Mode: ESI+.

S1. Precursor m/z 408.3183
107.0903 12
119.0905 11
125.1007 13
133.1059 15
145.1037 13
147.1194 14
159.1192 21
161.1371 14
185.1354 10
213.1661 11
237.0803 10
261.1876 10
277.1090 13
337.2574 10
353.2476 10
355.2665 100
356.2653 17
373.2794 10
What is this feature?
Neutral losses: H2O + NH3 to 373.2794. Elutes at 286 s.

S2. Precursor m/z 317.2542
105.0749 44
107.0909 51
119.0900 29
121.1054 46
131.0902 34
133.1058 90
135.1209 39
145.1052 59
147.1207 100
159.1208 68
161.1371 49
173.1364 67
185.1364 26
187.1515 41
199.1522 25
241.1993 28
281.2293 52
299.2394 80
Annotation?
Formula candidates: C18H37O2S+ (78% of fragment height). Elutes at 320 s.

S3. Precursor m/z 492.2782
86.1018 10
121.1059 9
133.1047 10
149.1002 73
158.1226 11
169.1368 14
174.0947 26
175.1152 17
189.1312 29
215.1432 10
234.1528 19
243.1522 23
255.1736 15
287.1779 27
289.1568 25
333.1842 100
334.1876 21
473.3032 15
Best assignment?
Unknown. Elutes at 310 s.

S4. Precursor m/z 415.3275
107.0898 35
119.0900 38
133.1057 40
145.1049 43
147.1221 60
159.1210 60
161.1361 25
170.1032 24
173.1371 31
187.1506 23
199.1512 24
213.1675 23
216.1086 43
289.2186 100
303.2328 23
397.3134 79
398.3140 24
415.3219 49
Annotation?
Unassigned. Elutes at 311 s.

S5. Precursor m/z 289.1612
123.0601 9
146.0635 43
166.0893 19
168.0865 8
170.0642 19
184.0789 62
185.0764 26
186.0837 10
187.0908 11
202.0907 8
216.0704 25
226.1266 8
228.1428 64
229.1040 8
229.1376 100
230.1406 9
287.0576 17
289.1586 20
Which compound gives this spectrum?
Formula candidates: C13H25N2O3S+ (86% of fragment height). Elutes at 260 s.

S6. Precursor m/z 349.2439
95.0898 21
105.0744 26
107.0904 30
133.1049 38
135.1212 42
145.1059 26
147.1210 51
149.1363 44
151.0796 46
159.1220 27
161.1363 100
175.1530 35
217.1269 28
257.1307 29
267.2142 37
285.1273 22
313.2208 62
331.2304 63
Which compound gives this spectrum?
Formula candidates: C18H37O4S+ (72% of fragment height). If right, neutral C18H36O4S, [M+H]+. Assuming C18H37O4S+: fragment formulas: 331.2304 C18H35O3S+, 313.2208 C18H33O2S+, 267.2142 C17H31S+, 217.1269 C11H21O2S+, 175.1530 C10H23S+, 161.1363 C9H21S+, 159.1220 C9H19S+, 151.0796 C6H15O2S+, 147.1210 C8H19S+, 145.1059 C8H17S+, 133.1049 C7H17S+, 105.0744 C5H13S+. Neutral losses: 2 H2O to 313.2208. Elutes at 281 s.

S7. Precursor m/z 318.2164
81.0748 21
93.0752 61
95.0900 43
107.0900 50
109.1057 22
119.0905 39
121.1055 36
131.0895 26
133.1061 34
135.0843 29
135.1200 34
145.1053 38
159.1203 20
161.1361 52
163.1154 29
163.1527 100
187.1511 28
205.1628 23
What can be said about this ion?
Unknown. Elutes at 262 s.

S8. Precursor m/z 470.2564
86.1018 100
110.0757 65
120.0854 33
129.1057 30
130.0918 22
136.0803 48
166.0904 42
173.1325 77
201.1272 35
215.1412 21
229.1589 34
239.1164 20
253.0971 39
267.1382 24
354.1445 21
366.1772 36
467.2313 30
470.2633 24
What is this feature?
No confident match or formula. Elutes at 200 s.

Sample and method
Source: Mus musculus
Instrument: impact
Study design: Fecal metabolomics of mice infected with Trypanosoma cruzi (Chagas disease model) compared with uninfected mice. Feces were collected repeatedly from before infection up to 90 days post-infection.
Latitude and longitude as deposited: 32.84 N, 117.26 W
Health: healthy
Method: LC-MS C18 positive ESI, maXis Impact
Infection phase: post
Treatment: uninfected control
Material: feces
Extract: 50% methanol
Time: day 64 post-infection
